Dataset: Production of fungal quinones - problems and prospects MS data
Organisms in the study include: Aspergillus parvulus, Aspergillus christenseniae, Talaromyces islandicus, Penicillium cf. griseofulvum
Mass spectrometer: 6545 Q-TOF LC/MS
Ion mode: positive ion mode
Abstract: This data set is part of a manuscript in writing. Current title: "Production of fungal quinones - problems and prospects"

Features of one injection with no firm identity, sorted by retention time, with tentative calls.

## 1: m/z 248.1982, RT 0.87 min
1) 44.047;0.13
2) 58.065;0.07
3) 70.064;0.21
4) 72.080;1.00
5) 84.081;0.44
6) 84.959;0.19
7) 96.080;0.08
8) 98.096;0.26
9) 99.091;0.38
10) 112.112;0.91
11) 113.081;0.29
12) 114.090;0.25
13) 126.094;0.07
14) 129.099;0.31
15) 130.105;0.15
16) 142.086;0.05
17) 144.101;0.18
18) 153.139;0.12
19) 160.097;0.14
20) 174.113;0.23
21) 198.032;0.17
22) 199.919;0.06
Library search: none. Tentative formulas, best first: C11H26N3O3+ (score 0.18, explains 56%). Low-mass fragments fit 174.113 C8H16NO3+, 112.112 C7H14N+, 99.091 C5H11N2+, 98.096 C6H12N+, 96.080 C6H10N+, 84.081 C5H10N+, 72.080 C4H10N+, 58.065 C3H8N+. Commonly read as 84.081 (lysine or pipecolate immonium), though other structures fit.

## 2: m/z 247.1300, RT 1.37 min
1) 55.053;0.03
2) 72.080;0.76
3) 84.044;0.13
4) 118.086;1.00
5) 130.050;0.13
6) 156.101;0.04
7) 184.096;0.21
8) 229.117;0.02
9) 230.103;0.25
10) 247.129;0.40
Likely gamma-glutamylvaline, CC(C)C(NC(=O)CCC(N)C(=O)O)C(=O)O (C10H18N2O5, [M+H]+). Likely class: Carboxylic acids and derivatives. Confidence 0.70.
Possible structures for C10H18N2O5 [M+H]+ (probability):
gamma-glutamylvaline, CC(C)C(NC(=O)CCC(N)C(=O)O)C(=O)O: 0.70
2-amino-5-[[(1S)-1-carboxybutyl]amino]-5-oxopentanoic acid, CCCC(NC(=O)CCC(N)C(=O)O)C(=O)O: 0.04
something else: 0.26
Annotated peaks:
247.129: precursor
230.103: C10H16NO5+ loss of NH3
184.096: C9H14NO3+ loss of CH5NO2
130.050: C5H8NO3+ loss of C5H11NO2
118.086: C5H12NO2+ loss of C5H7NO3
84.044: C4H6NO+ loss of C6H13NO4
72.080: C4H10N+ valine immonium

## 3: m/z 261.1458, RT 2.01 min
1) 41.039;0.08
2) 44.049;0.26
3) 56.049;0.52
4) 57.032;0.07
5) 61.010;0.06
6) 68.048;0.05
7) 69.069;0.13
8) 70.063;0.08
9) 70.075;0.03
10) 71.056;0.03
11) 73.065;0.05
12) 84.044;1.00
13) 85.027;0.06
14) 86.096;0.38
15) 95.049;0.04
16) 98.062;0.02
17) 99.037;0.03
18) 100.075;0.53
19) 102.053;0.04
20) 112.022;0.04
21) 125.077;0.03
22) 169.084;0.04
Ion C11H21N2O5+, likely [M+H]+ of C11H20N2O5; structure open. Likely class: Carboxylic acids and derivatives. Confidence 0.89.
Possible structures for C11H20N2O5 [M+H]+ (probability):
gamma-Glu-Ile, CCC(C)C(NC(=O)CCC(N)C(=O)O)C(=O)O: 0.09
2-[[(4S)-4-amino-4-carboxybutanoyl]amino]hexanoic acid, CCCCC(NC(=O)CCC(N)C(=O)O)C(=O)O: 0.04
Glu-Leu, CC(C)CC(NC(=O)C(N)CCC(=O)O)C(=O)O: 0.03
something else: 0.84
Annotated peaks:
100.075: C5H10NO+ loss of C6H11NO4
95.049: C6H7O+ loss of C5H14N2O4
86.096: C5H12N+ loss of C6H9NO5
84.044: C4H6NO+ loss of C7H15NO4
73.065: C4H9O+ loss of C7H12N2O4
69.069: C5H9+ loss of C6H12N2O5
57.032: C3H5O+
56.049: C3H6N+
44.049: C2H6N+
41.039: C3H5+

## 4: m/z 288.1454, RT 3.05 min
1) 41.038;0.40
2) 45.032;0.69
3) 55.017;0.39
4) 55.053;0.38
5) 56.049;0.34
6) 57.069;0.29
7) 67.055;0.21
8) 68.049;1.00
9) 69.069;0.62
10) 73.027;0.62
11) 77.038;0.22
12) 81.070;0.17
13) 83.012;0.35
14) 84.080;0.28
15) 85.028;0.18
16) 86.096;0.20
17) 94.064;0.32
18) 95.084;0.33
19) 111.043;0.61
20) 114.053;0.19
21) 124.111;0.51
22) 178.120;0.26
Ion C13H22NO6+, likely [M+H]+ of C13H21NO6; structure open. Confidence 0.88.
Annotated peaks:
124.111: C8H14N+ loss of C5H8O6
111.043: C6H7O2+ loss of C7H15NO4
94.064: C6H8N+ loss of C7H14O6
86.096: C5H12N+
85.028: C4H5O2+
84.080: C5H10N+
83.012: C4H3O2+
81.070: C6H9+
77.038: C6H5+
73.027: C3H5O2+
69.069: C5H9+
68.049: C4H6N+
67.055: C5H7+
57.069: C4H9+
56.049: C3H6N+
55.053: C4H7+
55.017: C3H3O+
41.038: C3H5+

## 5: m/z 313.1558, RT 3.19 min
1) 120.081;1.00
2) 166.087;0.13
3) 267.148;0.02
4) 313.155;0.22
[M+H]+ of C18H20N2O3; probably Phe-Phe, NC(Cc1ccccc1)C(=O)NC(Cc1ccccc1)C(=O)O or a near isomer. Confidence 0.87.
Possible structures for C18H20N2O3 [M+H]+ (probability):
Phe-Phe, NC(Cc1ccccc1)C(=O)NC(Cc1ccccc1)C(=O)O: 0.87
something else: 0.13
Annotated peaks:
313.155: precursor
120.081: C8H10N+ loss of C10H11NO3

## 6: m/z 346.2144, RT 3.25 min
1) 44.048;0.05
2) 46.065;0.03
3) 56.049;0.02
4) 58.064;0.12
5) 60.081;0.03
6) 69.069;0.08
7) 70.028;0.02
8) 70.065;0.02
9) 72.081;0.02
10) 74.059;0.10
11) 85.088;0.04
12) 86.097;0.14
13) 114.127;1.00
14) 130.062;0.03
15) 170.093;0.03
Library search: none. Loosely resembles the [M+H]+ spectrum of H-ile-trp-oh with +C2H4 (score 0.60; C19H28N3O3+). Tentative formulas, best first: C19H28N3O3+ (score 0.58, explains 87%). The first would be C19H27N3O3 as [M+H]+. If C19H28N3O3+: peaks explained: 114.127 C7H16N+, 86.097 C5H12N+, 74.059 C3H8NO+, 69.069 C5H9+, 58.064 C3H8N+.

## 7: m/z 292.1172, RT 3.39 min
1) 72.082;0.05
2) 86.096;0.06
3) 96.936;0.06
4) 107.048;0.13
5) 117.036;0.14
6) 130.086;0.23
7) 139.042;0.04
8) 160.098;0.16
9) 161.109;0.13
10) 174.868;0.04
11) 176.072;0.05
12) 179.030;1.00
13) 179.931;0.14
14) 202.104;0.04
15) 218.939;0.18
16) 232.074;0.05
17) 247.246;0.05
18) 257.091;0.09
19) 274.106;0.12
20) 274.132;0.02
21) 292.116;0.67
Ion C13H19NNaO5+, likely [M+Na]+ of C13H19NO5; structure open. This ion alone may not settle the call. Confidence 0.86.
Annotated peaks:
292.116: precursor
274.106: C13H17NNaO4+ loss of H2O
179.030: C7H8NaO4+ loss of C6H11NO
130.086: C6H12NO2+ loss of C7H7NaO3
107.048: C7H7O+ loss of C6H12NNaO4
86.096: C5H12N+

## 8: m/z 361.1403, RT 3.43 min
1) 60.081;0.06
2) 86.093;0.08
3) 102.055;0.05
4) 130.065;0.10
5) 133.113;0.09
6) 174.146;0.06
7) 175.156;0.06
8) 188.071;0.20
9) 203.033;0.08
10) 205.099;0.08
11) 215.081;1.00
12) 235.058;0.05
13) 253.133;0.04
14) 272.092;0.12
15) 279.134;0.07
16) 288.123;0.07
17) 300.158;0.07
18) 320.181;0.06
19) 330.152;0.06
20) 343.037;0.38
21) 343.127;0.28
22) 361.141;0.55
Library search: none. No confident formula. Losses from the precursor: H2O to 343.127, C6H10O4 to 215.081. Low-mass fragments fit 130.065 C9H8N+, 102.055 C4H8NO2+, 60.081 C3H10N+.

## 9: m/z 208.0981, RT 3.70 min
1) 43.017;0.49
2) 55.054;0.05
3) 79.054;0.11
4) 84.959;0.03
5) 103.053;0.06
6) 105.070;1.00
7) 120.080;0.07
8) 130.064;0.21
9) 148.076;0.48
Ion C11H14NO3+, likely [M+H]+ of C11H13NO3; structure open. Confidence 0.87.
Possible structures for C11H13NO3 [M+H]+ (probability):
methyl 2-oxo-2-(2-phenylethylamino)acetate, COC(=O)C(=O)NCCc1ccccc1: 0.22
3-oxo-3-(2-phenylethylamino)propanoic acid, O=C(O)CC(=O)NCCc1ccccc1 (in silico): 0.14
something else: 0.64
Annotated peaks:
148.076: C9H10NO+ loss of C2H4O2
130.064: C9H8N+ loss of C2H6O3
120.080: C8H10N+ loss of C3H4O3
105.070: C8H9+ loss of C3H5NO3
103.053: C8H7+ loss of C3H7NO3
79.054: C6H7+ loss of C5H7NO3
55.054: C4H7+ loss of C7H7NO3
43.017: C2H3O+ loss of C9H11NO2

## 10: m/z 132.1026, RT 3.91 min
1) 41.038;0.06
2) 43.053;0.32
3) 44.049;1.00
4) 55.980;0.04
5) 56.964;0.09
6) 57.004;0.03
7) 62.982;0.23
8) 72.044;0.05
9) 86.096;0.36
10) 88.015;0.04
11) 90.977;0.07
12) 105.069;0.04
[M+H]+ of C6H13NO2; a weak lead is Leucine, CC(C)CC(N)C(=O)O or something close to it. A better scan would help confirm this. Confidence 0.68.
Possible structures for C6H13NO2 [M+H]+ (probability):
Leucine, CC(C)CC(N)C(=O)O: 0.68
Norleucine, CCCCC(N)C(=O)O: 0.03
something else: 0.29
Annotated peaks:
86.096: C5H12N+ loss of CH2O2
72.044: C3H6NO+ loss of C3H8O
44.049: C2H6N+ loss of C4H8O2
43.053: C3H7+ loss of C3H7NO2
41.038: C3H5+ loss of C3H9NO2

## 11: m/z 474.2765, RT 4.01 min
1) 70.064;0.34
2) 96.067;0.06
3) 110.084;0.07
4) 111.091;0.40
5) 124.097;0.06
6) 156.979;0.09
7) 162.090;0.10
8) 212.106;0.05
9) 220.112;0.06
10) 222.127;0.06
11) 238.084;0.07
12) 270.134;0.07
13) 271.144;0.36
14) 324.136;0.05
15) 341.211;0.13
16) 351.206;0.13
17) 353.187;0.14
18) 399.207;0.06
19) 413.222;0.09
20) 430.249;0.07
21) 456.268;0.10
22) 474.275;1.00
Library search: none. No confident formula. Low-mass fragments fit 111.091 C6H11N2+, 70.064 C4H8N+. Commonly read as 70.064 (proline immonium), though other structures fit.

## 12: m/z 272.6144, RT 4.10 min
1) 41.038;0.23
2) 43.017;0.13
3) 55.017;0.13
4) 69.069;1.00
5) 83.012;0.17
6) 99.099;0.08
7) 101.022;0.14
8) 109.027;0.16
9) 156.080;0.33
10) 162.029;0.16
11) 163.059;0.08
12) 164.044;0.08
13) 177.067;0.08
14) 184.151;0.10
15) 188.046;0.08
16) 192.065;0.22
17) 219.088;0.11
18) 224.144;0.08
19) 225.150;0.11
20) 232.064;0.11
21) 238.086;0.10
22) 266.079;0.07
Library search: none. No confident formula. Low-mass fragments fit 69.069 C5H9+, 55.017 C3H3O+, 41.038 C3H5+.

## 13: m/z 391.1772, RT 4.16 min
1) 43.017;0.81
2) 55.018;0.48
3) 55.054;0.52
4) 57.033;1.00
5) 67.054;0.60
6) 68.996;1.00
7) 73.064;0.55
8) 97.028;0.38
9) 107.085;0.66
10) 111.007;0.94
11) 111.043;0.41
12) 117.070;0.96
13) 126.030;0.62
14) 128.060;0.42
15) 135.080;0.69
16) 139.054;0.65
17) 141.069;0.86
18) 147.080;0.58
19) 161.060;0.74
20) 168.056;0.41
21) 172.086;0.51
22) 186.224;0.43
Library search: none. No confident formula. Low-mass fragments fit 172.086 C10H10N3+, 141.069 C11H9+, 117.070 C9H9+, 111.007 C5H3O3+, 107.085 C8H11+, 67.054 C5H7+, 57.033 C3H5O+, 55.054 C4H7+, 55.018 C3H3O+, 43.017 C2H3O+.

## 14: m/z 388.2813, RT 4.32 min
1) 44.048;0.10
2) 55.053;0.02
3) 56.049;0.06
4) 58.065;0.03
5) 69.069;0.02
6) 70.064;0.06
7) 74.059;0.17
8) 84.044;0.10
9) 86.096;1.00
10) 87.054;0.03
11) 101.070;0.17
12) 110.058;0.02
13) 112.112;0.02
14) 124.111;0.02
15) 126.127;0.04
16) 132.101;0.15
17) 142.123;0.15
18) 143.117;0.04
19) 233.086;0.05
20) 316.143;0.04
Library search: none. No confident formula. Low-mass fragments fit 142.123 C8H16NO+, 86.096 C5H12N+, 84.044 C4H6NO+, 74.059 C3H8NO+, 56.049 C3H6N+. Commonly read as 86.096 (leucine or isoleucine immonium), though other structures fit.

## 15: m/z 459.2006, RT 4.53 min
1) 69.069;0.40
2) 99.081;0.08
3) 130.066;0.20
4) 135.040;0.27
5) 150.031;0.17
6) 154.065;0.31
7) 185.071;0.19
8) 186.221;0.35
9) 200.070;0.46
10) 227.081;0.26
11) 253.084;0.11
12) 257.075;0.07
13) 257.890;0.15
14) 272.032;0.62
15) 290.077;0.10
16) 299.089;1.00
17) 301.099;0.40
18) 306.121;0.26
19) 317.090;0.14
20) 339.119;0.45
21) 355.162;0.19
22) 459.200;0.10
The ion is C23H32NaO8+. This ion alone may not settle the call.

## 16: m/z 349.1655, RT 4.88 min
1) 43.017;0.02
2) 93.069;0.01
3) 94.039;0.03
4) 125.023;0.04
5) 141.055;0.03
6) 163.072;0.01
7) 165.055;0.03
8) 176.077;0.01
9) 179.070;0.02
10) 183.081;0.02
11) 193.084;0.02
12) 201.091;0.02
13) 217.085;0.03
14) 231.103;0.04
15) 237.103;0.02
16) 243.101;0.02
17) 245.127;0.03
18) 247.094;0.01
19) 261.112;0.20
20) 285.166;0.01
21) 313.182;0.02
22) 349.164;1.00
Ion formula probably C19H25O6+. Confidence 0.79.
Annotated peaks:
349.164: precursor
261.112: C15H17O4+ loss of C4H8O2
243.101: C15H15O3+ loss of C4H10O3
217.085: C13H13O3+ loss of C6H12O3
201.091: C13H13O2+ loss of C6H12O4
183.081: C13H11O+ loss of C6H14O5
179.070: C10H11O3+ loss of C9H14O3
165.055: C9H9O3+ loss of C10H16O3
141.055: C7H9O3+
125.023: C6H5O3+
93.069: C7H9+
43.017: C2H3O+

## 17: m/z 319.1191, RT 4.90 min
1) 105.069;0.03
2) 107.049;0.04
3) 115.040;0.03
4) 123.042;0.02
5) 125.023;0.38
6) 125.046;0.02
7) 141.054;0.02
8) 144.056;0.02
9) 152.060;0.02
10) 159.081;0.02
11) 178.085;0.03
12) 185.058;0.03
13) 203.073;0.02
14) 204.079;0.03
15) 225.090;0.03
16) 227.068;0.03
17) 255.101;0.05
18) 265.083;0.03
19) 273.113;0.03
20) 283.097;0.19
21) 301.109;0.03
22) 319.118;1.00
Ion C17H19O6+, likely [M+H]+ of C17H18O6; structure open. Confidence 0.77.
Annotated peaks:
319.118: precursor
255.101: C16H15O3+ loss of CH2O2 + H2O
225.090: C15H13O2+ loss of C2H6O4
185.058: C12H9O2+ loss of C5H10O4
141.054: C7H9O3+ loss of C10H10O3
125.023: C6H5O3+ loss of C11H14O3
107.049: C7H7O+
105.069: C8H9+

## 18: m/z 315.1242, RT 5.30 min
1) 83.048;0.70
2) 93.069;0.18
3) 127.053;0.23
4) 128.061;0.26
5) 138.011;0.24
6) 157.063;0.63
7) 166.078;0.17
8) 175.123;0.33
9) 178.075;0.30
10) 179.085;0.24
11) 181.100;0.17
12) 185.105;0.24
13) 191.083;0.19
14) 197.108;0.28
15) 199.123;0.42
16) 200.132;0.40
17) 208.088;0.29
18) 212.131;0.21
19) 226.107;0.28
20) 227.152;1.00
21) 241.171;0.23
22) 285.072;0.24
Ion formula probably C18H19O5+. Much of the strong signal is not assigned to this ion.

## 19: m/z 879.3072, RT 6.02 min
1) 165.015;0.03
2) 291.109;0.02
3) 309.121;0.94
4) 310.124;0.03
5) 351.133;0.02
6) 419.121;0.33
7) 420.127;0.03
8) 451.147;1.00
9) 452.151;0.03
Ion formula probably C44H48N4NaO14+. Confidence 0.50.

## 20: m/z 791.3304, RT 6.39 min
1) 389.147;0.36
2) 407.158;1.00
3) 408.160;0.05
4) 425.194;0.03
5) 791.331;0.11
Ion formula probably C42H48N4NaO10+. Confidence 0.66.

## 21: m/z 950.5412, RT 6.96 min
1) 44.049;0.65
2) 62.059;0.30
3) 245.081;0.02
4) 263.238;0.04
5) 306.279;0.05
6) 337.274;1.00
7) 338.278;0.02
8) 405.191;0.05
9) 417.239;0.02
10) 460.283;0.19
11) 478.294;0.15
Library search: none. No confident formula. Low-mass fragments fit 62.059 C2H8NO+, 44.049 C2H6N+.

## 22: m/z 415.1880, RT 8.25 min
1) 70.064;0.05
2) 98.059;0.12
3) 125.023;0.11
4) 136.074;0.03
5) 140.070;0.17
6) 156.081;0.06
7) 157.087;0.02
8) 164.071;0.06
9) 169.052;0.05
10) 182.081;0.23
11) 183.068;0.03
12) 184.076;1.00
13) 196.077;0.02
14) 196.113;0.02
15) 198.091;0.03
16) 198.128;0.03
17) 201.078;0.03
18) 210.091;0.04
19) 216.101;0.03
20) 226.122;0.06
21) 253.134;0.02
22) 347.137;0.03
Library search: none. Tentative formulas, best first: C22H27N2O6+ (score 0.70, explains 97%). The first would be C22H26N2O6 as [M+H]+. If C22H27N2O6+: peaks explained: 226.122 C15H16NO+, 210.091 C14H12NO+, 184.076 C12H10NO+, 182.081 C9H12NO3+, 164.071 C9H10NO2+, 156.081 C11H10N+, 140.070 C7H10NO2+, 125.023 C6H5O3+, 98.059 C5H8NO+, 70.064 C4H8N+.
